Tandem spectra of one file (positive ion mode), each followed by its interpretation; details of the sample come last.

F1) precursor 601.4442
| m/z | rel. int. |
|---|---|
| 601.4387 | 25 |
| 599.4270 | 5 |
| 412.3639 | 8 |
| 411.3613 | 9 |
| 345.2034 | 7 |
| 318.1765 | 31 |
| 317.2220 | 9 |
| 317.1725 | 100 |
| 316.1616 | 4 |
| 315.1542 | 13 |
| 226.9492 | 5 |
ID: Best ion formula, uncertain: C37H61O6+. This scan alone may not settle the call. tR 522 s.

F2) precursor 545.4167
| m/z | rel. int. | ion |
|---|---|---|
| 545.4135 | 59 |  |
| 543.4075 | 4 |  |
| 289.1718 | 9 |  |
| 263.1544 | 7 |  |
| 262.1478 | 26 |  |
| 261.2870 | 5 |  |
| 261.1462 | 100 | C14H22NaO3+ |
| 186.8283 | 7 |  |
| 163.1110 | 8 | C11H15O+ |
| 101.9848 | 5 |  |
ID: Best ion formula, uncertain: C32H58NaO5+. This scan alone may not settle the call. tR 504 s.

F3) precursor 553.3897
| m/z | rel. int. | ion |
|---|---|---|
| 553.3863 | 48 | C33H54NaO5+ precursor |
| 551.4478 | 10 |  |
| 550.6426 | 8 |  |
| 489.3582 | 6 | C30H49O5+ |
| 485.3591 | 7 | C29H50NaO4+ |
| 447.2409 | 6 |  |
| 402.2506 | 6 |  |
| 383.3274 | 5 | C25H44NaO+ |
| 380.2268 | 7 |  |
| 352.1907 | 5 |  |
| 325.0560 | 5 |  |
| 315.1739 | 25 |  |
| 314.2355 | 5 |  |
| 314.1851 | 14 |  |
| 313.1795 | 100 | C20H25O3+ |
| 312.1721 | 5 |  |
| 311.2910 | 6 |  |
| 292.1851 | 5 |  |
| 290.9899 | 6 |  |
| 279.1590 | 6 | C16H23O4+ |
| 268.1595 | 5 |  |
| 264.1983 | 11 |  |
| 264.1724 | 6 |  |
| 263.1933 | 9 |  |
| 262.9296 | 7 |  |
| 258.1153 | 8 |  |
| 250.0739 | 5 |  |
| 235.2200 | 6 |  |
| 227.0787 | 5 |  |
| 226.9679 | 5 |  |
| 214.1725 | 7 |  |
| 163.9839 | 6 |  |
| 142.9404 | 7 |  |
| 122.1392 | 6 |  |
| 111.0396 | 7 |  |
| 102.8786 | 6 |  |
ID: Tentatively vitamin e succinate, Cc1c(C)c2c(c(C)c1OC(=O)CCC(=O)O)CCC(C)(CCCC(C)CCCC(C)CCCC(C)C)O2 or a related isomer (C33H54O5, [M+Na]+). This scan alone may not settle the call. tR 519 s.
Structure candidates for C33H54O5 [M+Na]+, most likely first: vitamin e succinate, Cc1c(C)c2c(c(C)c1OC(=O)CCC(=O)O)CCC(C)(CCCC(C)CCCC(C)CCCC(C)C)O2 (55%) | CC(=O)Oc1c(C)c(C)c2c(c1C)CC(OC(C)=O)C(C)(CCCC(C)CCCC(C)CCCC(C)C)O2 (8%) | COC(=O)CC(=O)Oc1c(C)c(C)c2c(c1C)CCC(C)(CCCC(C)CCCC(C)CCCC(C)C)O2 (4%) | CC(=O)OCC(=O)Oc1c(C)c(C)c2c(c1C)CCC(C)(CCCC(C)CCCC(C)CCCC(C)C)O2 (3%) | something else (30%)

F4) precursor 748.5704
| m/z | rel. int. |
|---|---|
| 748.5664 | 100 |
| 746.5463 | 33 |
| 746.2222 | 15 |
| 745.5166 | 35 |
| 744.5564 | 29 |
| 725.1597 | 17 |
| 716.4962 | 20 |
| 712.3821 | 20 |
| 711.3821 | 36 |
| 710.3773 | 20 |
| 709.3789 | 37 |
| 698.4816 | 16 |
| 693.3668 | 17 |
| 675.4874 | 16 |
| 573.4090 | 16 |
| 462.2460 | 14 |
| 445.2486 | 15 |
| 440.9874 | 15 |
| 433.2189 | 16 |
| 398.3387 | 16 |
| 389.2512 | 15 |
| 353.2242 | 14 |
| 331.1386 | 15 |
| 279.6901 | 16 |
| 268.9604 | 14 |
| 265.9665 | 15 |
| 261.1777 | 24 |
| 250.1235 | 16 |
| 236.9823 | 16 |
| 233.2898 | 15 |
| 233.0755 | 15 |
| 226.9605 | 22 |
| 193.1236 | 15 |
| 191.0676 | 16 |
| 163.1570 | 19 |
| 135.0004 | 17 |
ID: Best ion formula, uncertain: C42H79NNaO8+. Another ion of the same compound would help confirm this. Much of the strong signal is not assigned to this ion. tR 536 s.

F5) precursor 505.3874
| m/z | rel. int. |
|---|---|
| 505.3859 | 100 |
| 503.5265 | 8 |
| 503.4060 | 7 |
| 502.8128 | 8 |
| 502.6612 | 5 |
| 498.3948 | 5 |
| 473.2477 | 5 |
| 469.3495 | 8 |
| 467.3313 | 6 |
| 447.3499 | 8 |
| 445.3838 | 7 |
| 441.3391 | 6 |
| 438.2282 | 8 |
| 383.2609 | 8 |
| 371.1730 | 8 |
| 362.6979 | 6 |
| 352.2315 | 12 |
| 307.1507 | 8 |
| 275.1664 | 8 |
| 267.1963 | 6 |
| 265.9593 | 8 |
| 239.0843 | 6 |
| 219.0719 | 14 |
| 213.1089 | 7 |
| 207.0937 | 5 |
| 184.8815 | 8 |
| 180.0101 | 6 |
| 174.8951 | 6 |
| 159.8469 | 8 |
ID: Best ion formula, uncertain: C31H53O5+. This scan alone may not settle the call. tR 500 s.

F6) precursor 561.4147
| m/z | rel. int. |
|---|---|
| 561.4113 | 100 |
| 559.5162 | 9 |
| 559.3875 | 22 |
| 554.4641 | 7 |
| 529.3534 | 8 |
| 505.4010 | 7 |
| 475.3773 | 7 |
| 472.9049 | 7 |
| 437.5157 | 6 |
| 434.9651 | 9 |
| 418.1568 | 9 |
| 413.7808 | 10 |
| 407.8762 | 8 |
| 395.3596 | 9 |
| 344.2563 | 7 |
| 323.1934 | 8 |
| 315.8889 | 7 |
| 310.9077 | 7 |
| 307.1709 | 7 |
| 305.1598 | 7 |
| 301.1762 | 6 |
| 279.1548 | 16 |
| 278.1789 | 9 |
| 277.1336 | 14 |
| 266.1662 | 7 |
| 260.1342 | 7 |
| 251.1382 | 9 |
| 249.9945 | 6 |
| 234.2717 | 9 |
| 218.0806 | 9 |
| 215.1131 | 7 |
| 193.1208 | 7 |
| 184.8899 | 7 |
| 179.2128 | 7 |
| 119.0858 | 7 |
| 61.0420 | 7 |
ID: Best ion formula, uncertain: C34H57O6+. This scan alone may not settle the call. tR 506 s.

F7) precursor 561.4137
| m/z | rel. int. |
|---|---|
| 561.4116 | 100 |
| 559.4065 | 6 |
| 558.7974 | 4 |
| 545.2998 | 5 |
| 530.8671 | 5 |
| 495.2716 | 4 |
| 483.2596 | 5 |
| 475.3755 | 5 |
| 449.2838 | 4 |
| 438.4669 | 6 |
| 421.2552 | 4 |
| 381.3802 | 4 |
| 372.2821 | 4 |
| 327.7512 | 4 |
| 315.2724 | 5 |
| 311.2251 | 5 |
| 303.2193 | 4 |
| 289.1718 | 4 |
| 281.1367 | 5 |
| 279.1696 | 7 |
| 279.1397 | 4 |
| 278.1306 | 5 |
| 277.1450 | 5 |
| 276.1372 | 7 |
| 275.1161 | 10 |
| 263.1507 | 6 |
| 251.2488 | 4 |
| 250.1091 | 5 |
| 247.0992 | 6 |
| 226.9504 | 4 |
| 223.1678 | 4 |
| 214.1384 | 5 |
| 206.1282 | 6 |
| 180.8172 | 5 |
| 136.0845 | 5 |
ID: Best ion formula, uncertain: C34H57O6+. This scan alone may not settle the call. tR 508 s.

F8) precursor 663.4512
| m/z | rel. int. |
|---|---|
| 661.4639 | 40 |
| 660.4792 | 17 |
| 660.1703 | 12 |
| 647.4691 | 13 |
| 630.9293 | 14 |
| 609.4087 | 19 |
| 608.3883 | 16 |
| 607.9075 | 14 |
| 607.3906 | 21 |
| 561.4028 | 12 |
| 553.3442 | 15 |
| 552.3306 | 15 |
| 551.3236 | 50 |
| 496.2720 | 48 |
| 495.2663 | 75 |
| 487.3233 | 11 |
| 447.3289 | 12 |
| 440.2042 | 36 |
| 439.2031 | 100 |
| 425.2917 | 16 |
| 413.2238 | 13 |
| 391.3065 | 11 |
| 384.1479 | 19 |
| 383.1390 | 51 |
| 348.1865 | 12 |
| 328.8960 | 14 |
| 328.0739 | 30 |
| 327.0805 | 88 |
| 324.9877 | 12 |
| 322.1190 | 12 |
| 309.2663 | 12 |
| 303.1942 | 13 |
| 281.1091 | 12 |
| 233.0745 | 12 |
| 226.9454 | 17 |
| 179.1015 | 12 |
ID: Composition C42H64O4P+; not identified further. tR 517 s.

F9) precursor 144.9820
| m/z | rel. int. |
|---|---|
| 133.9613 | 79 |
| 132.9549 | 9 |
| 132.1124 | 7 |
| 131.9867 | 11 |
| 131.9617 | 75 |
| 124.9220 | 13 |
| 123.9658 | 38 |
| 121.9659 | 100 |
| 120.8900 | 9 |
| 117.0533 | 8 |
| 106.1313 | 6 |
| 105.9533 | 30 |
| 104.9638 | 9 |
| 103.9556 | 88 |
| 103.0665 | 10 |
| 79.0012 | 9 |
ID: Reads as inorganic or metal-containing ion. tR 542 s.

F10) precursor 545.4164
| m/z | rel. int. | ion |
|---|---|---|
| 545.4164 | 32 | C32H58NaO5+ precursor |
| 543.3837 | 5 |  |
| 365.1323 | 4 |  |
| 330.2054 | 4 |  |
| 329.1331 | 4 |  |
| 263.1495 | 4 |  |
| 263.1286 | 5 |  |
| 262.1482 | 17 |  |
| 261.1453 | 100 | C14H22NaO3+ |
| 107.0833 | 4 |  |
ID: Likely formula C32H58O5 ([M+Na]+, ion C32H58NaO5+). This scan alone may not settle the call. tR 503 s.

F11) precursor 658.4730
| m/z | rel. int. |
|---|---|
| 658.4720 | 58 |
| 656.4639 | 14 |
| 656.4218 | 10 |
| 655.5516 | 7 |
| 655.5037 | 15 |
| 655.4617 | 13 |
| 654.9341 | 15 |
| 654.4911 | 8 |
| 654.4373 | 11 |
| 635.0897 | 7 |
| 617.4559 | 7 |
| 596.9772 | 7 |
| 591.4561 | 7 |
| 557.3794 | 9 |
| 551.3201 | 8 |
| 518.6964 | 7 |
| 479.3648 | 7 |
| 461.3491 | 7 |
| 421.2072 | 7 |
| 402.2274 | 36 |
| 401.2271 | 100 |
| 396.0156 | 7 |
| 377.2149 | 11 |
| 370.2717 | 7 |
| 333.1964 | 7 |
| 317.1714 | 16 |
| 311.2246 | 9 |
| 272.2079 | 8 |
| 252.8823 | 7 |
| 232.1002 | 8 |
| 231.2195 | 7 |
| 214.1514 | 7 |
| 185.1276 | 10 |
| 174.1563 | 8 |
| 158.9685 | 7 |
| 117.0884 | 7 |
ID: Best ion formula, uncertain: C38H66NaO7+. The selected precursor is its M+1 isotope peak. tR 511 s.

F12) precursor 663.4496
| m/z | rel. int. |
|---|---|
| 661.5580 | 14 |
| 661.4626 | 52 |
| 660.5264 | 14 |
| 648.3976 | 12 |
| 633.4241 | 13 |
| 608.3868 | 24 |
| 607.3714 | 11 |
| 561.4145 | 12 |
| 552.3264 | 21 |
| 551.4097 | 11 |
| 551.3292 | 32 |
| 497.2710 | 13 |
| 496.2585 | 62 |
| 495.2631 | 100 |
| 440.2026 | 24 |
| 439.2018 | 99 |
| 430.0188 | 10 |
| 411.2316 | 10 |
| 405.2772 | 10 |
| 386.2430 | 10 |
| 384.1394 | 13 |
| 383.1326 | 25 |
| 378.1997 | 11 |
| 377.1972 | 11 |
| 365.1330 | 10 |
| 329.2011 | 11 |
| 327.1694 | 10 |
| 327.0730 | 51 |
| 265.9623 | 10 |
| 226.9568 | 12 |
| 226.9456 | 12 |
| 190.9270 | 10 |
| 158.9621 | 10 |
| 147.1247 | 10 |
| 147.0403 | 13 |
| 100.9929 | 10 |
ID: Composition C42H64O4P+; not identified further. This scan alone may not settle the call. Much of the strong signal is not assigned to this ion. tR 515 s.

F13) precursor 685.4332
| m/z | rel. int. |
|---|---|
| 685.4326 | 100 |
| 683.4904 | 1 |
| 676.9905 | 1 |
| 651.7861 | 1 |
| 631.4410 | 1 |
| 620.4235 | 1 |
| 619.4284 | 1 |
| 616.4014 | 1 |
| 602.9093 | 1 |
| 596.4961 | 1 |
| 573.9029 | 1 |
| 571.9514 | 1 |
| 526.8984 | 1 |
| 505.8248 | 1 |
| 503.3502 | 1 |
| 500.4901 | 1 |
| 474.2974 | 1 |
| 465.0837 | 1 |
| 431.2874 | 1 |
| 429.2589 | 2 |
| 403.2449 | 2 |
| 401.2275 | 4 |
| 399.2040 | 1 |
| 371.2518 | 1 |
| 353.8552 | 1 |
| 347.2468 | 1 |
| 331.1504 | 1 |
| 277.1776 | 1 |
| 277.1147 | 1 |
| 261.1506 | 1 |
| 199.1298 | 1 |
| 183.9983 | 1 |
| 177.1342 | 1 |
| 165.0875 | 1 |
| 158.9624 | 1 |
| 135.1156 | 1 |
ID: Best ion formula, uncertain: C42H63NaO4P+. Another ion of the same compound would help confirm this. tR 514 s.

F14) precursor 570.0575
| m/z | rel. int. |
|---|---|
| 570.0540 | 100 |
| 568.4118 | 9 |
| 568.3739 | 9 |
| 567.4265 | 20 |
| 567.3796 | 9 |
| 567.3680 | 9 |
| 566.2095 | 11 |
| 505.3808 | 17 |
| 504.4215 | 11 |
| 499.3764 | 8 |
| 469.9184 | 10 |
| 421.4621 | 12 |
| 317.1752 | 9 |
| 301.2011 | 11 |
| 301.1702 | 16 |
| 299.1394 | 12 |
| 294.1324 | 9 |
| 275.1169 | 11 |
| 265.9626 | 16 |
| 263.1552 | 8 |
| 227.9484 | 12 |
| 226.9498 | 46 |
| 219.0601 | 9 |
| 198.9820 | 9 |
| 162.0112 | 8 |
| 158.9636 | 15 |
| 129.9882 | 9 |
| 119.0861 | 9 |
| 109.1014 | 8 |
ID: Small ions: 119.0861 C9H11+, 109.1014 C8H13+. tR 517 s.

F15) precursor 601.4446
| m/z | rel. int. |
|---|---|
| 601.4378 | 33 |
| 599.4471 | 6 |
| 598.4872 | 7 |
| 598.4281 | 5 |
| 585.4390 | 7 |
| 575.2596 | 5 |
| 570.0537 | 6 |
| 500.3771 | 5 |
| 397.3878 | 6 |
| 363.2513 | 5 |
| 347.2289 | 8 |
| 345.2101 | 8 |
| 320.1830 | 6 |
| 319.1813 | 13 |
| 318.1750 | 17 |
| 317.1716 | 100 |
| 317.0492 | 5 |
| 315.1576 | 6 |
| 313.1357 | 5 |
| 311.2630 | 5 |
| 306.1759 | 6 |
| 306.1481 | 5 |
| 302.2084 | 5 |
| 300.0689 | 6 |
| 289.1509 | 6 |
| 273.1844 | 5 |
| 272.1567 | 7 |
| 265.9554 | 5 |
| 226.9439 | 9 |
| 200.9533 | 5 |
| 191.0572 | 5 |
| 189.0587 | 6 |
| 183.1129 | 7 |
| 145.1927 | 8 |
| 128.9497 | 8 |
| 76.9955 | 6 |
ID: Best ion formula, uncertain: C37H61O6+. This scan alone may not settle the call. tR 520 s.

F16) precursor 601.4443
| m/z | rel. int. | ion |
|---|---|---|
| 601.4464 | 23 | C37H61O6+ precursor |
| 599.4351 | 6 |  |
| 492.4081 | 5 |  |
| 469.3295 | 4 | C30H45O4+ |
| 387.1610 | 4 |  |
| 347.2495 | 4 |  |
| 347.2223 | 9 | C21H31O4+ |
| 345.2053 | 10 | C21H29O4+ |
| 328.9908 | 5 |  |
| 320.2104 | 8 |  |
| 320.1673 | 6 |  |
| 319.1826 | 9 |  |
| 318.1747 | 18 |  |
| 317.2402 | 4 |  |
| 317.1726 | 100 | C19H25O4+ |
| 315.1519 | 7 |  |
| 307.2214 | 5 |  |
| 305.1928 | 4 |  |
| 302.1054 | 4 |  |
| 269.2513 | 4 |  |
| 261.0763 | 4 | C14H13O5+ |
| 179.0807 | 5 |  |
| 169.1400 | 5 |  |
| 151.1154 | 5 |  |
| 134.0278 | 5 |  |
| 129.9888 | 5 |  |
| 56.9931 | 4 |  |
ID: Best ion formula, uncertain: C37H61O6+. This scan alone may not settle the call. tR 518 s.

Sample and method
Study organism: Homo sapiens
Instrument: maXis
Study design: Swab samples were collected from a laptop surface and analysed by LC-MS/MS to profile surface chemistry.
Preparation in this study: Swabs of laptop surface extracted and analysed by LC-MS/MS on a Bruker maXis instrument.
Material: laptop surface swab
Setting: laptop surface
Dataset: laptop v3
Tags: Laptop
Accession: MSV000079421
